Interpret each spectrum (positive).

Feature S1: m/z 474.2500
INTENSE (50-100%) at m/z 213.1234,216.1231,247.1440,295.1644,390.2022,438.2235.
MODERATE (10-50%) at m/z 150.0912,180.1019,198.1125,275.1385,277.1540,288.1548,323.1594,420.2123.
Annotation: Unknown. Eluted at 0.5 min.

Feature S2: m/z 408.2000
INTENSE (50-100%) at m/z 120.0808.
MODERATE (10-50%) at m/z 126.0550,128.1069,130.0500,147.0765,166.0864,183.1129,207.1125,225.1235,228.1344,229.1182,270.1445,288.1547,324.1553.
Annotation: C16H30N3O9+; most likely C16H29N3O9 as [M+H]+. No structure assigned. This scan alone may not settle the call. Eluted at 0.5 min.
Annotated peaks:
- 324.1553 C15H22N3O5+
- 288.1547 C12H22N3O5+
- 270.1445 C12H20N3O4+
- 229.1182 C10H17N2O4+
- 228.1344 C10H18N3O3+
- 225.1235 C11H17N2O3+
- 207.1125 C11H15N2O2+
- 183.1129 C9H15N2O2+
- 166.0864 C9H12NO2+
- 147.0765 C5H11N2O3+
- 130.0500 C5H8NO3+
- 128.1069 C7H14NO+
- 126.0550 C6H8NO2+
- 120.0808 C8H10N+

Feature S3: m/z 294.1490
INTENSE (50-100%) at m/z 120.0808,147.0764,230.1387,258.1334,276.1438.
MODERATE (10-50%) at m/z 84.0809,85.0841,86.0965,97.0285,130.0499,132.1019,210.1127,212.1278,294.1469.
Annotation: Low-mass fragments fit 130.0499 C5H8NO3+, 120.0808 C8H10N+, 86.0965 C5H12N+, 84.0809 C5H10N+. Often a marker: 120.0808 (phenylalanine immonium), 86.0965 (leucine or isoleucine immonium), 84.0809 (lysine or pipecolate immonium); isomers are possible. Eluted at 0.5 min.

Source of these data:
Source: Zea mays, Bacillus subtilis
Acquired on: Q-Exactive
Study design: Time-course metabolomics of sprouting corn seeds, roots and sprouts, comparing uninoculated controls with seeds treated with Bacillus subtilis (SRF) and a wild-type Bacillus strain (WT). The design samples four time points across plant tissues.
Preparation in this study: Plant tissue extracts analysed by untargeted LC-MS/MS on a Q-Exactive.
Material: seed
Time: time point T1
Dataset: Corn Time Laps II
